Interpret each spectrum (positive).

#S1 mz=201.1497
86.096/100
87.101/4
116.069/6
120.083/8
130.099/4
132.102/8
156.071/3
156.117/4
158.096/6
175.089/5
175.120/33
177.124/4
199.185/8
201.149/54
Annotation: Formula: undetermined. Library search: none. Eluted at 1.8 min.

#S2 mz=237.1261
86.095/82
102.055/13 (C4H8NO2+)
110.072/32
111.067/11
120.081/72 (C8H10N+)
129.957/12
130.087/23 (C6H12NO2+)
156.081/10 (C11H10N+ (CH7NO3 lost))
166.061/24
166.089/100 (C9H12NO2+ (C3H5NO lost))
191.122/13
193.172/21
227.177/14
237.127/49 (C12H17N2O3+ (precursor))
Annotation: Ion formula probably C12H17N2O3+. Likely class: Carboxylic acids and derivatives. Eluted at 1.9 min.
Candidates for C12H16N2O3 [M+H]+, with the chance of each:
- Ala-phe, CC(N)C(=O)NC(Cc1ccccc1)C(=O)O (0.20)
- none of these (0.80)

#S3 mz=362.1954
86.096/65 (C5H12N+)
132.104/26 (C6H14NO2+)
140.072/23 (C7H10NO2+)
185.168/25
200.130/25 (C10H18NO3+)
203.104/33 (C8H15N2O4+)
230.114/33 (C9H16N3O4+)
231.099/56 (C9H15N2O5+)
233.151/49 (C10H21N2O4+)
243.137/26
309.184/42
343.199/42
360.214/29
362.197/100 (C15H28N3O7+ (precursor))
Annotation: Likely formula C15H27N3O7 ([M+H]+, ion C15H28N3O7+). This scan alone may not settle the call. Eluted at 1.9 min.

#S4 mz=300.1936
84.081/7 (C5H10N+)
86.096/53 (C5H12N+)
87.101/7
116.072/15 (C5H10NO2+)
129.104/8 (C6H13N2O+)
156.080/9
169.099/13 (C8H13N2O2+)
185.168/32
187.109/74 (C8H15N2O3+)
188.109/9 (C12H14NO+)
189.127/7
213.165/27
229.158/22
300.195/100 (C14H26N3O4+ (precursor))
Annotation: Likely formula C14H25N3O4 ([M+H]+, ion C14H26N3O4+). Eluted at 1.9 min.
Candidates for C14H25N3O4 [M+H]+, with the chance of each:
- Ile-Pro-Ala, CCC(C)C(N)C(=O)N1CCCC1C(=O)NC(C)C(=O)O (0.14)
- Leu-Pro-Ala, CC(C)CC(N)C(=O)N1CCCC1C(=O)NC(C)C(=O)O (0.10)
- none of these (0.76)

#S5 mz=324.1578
86.097/27 (C5H12N+)
120.081/100 (C8H10N+)
159.077/40 (C6H11N2O3+)
166.088/62 (C9H12NO2+)
167.093/17
177.107/25
205.099/25 (C11H13N2O2+)
207.116/45
211.147/33 (C11H19N2O2+)
213.127/55
235.107/19 (C12H15N2O3+ (C3H7NO2 lost))
253.119/39 (C12H17N2O4+ (C3H5NO lost))
306.144/28 (C15H20N3O4+ (H2O lost))
322.176/18
Annotation: Ion formula probably C15H22N3O5+. Eluted at 1.9 min.
Candidates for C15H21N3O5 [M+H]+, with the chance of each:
- Ala-Ser-Phe, CC(N)C(=O)NC(CO)C(=O)NC(Cc1ccccc1)C(=O)O (0.21)
- Ser-Ala-Phe, CC(NC(=O)C(N)CO)C(=O)NC(Cc1ccccc1)C(=O)O (0.05)
- Phe-Ser-Ala, CC(NC(=O)C(CO)NC(=O)C(N)Cc1ccccc1)C(=O)O (0.05)
- Thr-Gly-Phe, CC(O)C(N)C(=O)NCC(=O)NC(Cc1ccccc1)C(=O)O (0.04)
- none of these (0.65)

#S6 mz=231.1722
84.081/4 (C5H10N+)
86.096/76 (C5H12N+)
87.099/8
116.071/7 (C5H10NO2+)
117.075/5
118.085/3
120.082/2
129.104/4 (C6H13N2O+)
132.103/7 (C6H14NO2+ (C5H9NO lost))
184.101/7
185.167/7 (C10H21N2O+ (CH2O2 lost))
212.092/6
213.157/3
231.172/100 (C11H23N2O3+ (precursor))
Annotation: Likely formula C11H22N2O3 ([M+H]+, ion C11H23N2O3+). Likely class: Carboxylic acids and derivatives. Eluted at 1.9 min.
Candidates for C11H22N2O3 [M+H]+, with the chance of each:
- CCCCNCC(=O)NC(C(=O)O)C(C)C (0.30)
- Leucylvaline, CC(C)CC(N)C(=O)NC(C(=O)O)C(C)C (0.12)
- H-Ile-Val-OH, CCC(C)C(N)C(=O)NC(C(=O)O)C(C)C (0.07)
- Valylleucine, CC(C)CC(NC(=O)C(N)C(C)C)C(=O)O (0.04)
- none of these (0.47)

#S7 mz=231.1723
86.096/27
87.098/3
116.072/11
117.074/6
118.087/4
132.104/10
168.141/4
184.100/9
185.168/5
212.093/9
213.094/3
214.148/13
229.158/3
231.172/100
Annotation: Likely formula C11H22N2O3 ([M+H]+, ion C11H23N2O3+). Eluted at 1.9 min.

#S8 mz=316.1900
86.096/47 (C5H12N+)
110.071/17 (C5H8N3+)
116.071/38 (C5H10NO2+)
129.104/19 (C6H13N2O+)
157.097/30 (C7H13N2O2+)
185.094/28 (C8H13N2O3+)
199.142/16
199.181/15 (C11H23N2O+)
201.125/16 (C9H17N2O3+)
215.140/46 (C10H19N2O3+)
216.144/14
229.156/43 (C11H21N2O3+ (C3H5NO2 lost))
314.208/83
316.190/100 (C14H26N3O5+ (precursor))
Annotation: Likely formula C14H25N3O5 ([M+H]+, ion C14H26N3O5+). This scan alone may not settle the call. Eluted at 1.9 min.

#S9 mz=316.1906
86.096/55 (C5H12N+)
110.072/10 (C5H8N3+)
116.072/45 (C5H10NO2+)
129.103/12 (C6H13N2O+)
157.099/25 (C7H13N2O2+)
171.150/11 (C9H19N2O+)
173.133/11 (C13H17+)
175.122/10
185.094/31 (C8H13N2O3+)
197.131/11
215.141/59 (C10H19N2O3+)
229.156/43 (C11H21N2O3+ (C3H5NO2 lost))
314.209/100
316.188/98 (C14H26N3O5+ (precursor))
Annotation: Likely formula C14H25N3O5 ([M+H]+, ion C14H26N3O5+). Eluted at 1.9 min.

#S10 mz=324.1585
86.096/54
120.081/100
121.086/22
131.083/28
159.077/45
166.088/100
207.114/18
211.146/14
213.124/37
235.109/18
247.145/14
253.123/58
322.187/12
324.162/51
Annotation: Fragments with one fitting formula: 120.081 C8H10N+, 86.096 C5H12N+. Ranked ion formulas (unconfirmed): C15H22N3O5+ (90% of fragment height). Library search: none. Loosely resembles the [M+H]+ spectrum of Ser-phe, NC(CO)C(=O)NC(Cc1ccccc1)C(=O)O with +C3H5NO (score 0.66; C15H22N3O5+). Eluted at 1.9 min.

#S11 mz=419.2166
86.096/37 (C5H12N+)
132.103/33 (C6H14NO2+)
173.094/46 (C7H13N2O3+)
173.130/31 (C8H17N2O2+)
189.089/36 (C7H13N2O4+)
201.093/32 (C13H13O2+)
203.107/33 (C13H15O2+)
203.141/39 (C9H19N2O3+)
217.084/37 (C8H13N2O5+)
219.137/76
288.121/53 (C11H18N3O6+)
401.206/39 (C17H29N4O7+ (H2O lost))
417.237/54
419.217/100 (C17H31N4O8+ (precursor))
Annotation: Likely formula C17H30N4O8 ([M+H]+, ion C17H31N4O8+). Eluted at 1.9 min.

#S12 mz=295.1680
84.081/13 (C5H10N+)
86.096/93 (C5H12N+)
120.082/100 (C8H10N+)
129.104/21 (C6H13N2O+)
130.089/13
136.078/29
147.115/18 (C6H15N2O2+)
166.088/26 (C9H12NO2+)
177.105/17 (C10H13N2O+)
182.082/28 (C9H12NO3+)
205.100/21
208.065/18
277.119/18
295.170/50 (C15H23N2O4+ (precursor))
Annotation: Likely H-Leu-Tyr-OH, CC(C)CC(N)C(=O)NC(Cc1ccc(O)cc1)C(=O)O or a close isomer (C15H22N2O4, [M+H]+). Likely class: Carboxylic acids and derivatives. Eluted at 1.9 min.
Candidates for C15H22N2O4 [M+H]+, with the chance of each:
- H-Leu-Tyr-OH, CC(C)CC(N)C(=O)NC(Cc1ccc(O)cc1)C(=O)O (0.32)
- Ile-Tyr, CCC(C)C(N)C(=O)NC(Cc1ccc(O)cc1)C(=O)O (0.11)
- none of these (0.57)

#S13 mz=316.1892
86.095/64
116.071/35 (C5H10NO2+)
129.104/24 (C6H13N2O+)
157.099/29 (C7H13N2O2+)
173.130/28 (C8H17N2O2+)
185.094/23 (C8H13N2O3+)
197.130/19 (C10H17N2O2+)
199.143/18
201.124/34 (C9H17N2O3+)
215.142/100 (C10H19N2O3+)
229.157/50 (C11H21N2O3+ (C3H5NO2 lost))
272.171/16
314.209/92
316.190/78 (C14H26N3O5+ (precursor))
Annotation: Likely formula C14H25N3O5 ([M+H]+, ion C14H26N3O5+). This scan alone may not settle the call. Eluted at 1.9 min.

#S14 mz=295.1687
84.080/12
86.096/100 (C5H12N+)
87.098/11
110.070/19
119.051/13 (C8H7O+)
120.082/54 (C8H10N+)
129.104/17 (C6H13N2O+)
136.076/52 (C8H10NO+)
166.086/23 (C9H12NO2+)
182.083/22 (C9H12NO3+)
223.107/12
272.175/18
277.124/12
295.165/67 (C15H23N2O4+ (precursor))
Annotation: Likely H-Leu-Tyr-OH, CC(C)CC(N)C(=O)NC(Cc1ccc(O)cc1)C(=O)O or a close isomer (C15H22N2O4, [M+H]+). Likely class: Carboxylic acids and derivatives. Eluted at 1.9 min.
Candidates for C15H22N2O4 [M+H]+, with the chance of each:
- H-Leu-Tyr-OH, CC(C)CC(N)C(=O)NC(Cc1ccc(O)cc1)C(=O)O (0.32)
- Ile-Tyr, CCC(C)C(N)C(=O)NC(Cc1ccc(O)cc1)C(=O)O (0.11)
- none of these (0.57)

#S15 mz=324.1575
86.096/10 (C5H12N+)
120.081/49 (C8H10N+)
129.105/6
131.083/27 (C5H11N2O2+)
159.078/67 (C6H11N2O3+)
166.088/100 (C9H12NO2+)
167.091/13
207.117/7
211.146/7 (C11H19N2O2+)
213.125/10 (C10H17N2O3+)
235.111/10
253.121/54 (C12H17N2O4+ (C3H5NO lost))
306.144/10 (C15H20N3O4+ (H2O lost))
324.157/41 (C15H22N3O5+ (precursor))
Annotation: Likely Ala-Ser-Phe, CC(N)C(=O)NC(CO)C(=O)NC(Cc1ccccc1)C(=O)O or a close isomer (C15H21N3O5, [M+H]+). Eluted at 2.0 min.
Candidates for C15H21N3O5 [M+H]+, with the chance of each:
- Ala-Ser-Phe, CC(N)C(=O)NC(CO)C(=O)NC(Cc1ccccc1)C(=O)O (0.74)
- none of these (0.26)

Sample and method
Source: Mus musculus
Acquired on: maXis
Time: 11 months
Health: obese, CD8KO
Strain: C57Bl/6
Material: feces
Antibiotics: none
Genotype: Cd8a knockout
Treatment: high-fat diet
Method: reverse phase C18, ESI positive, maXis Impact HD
Extract: ethanol-water (9:1)
Title: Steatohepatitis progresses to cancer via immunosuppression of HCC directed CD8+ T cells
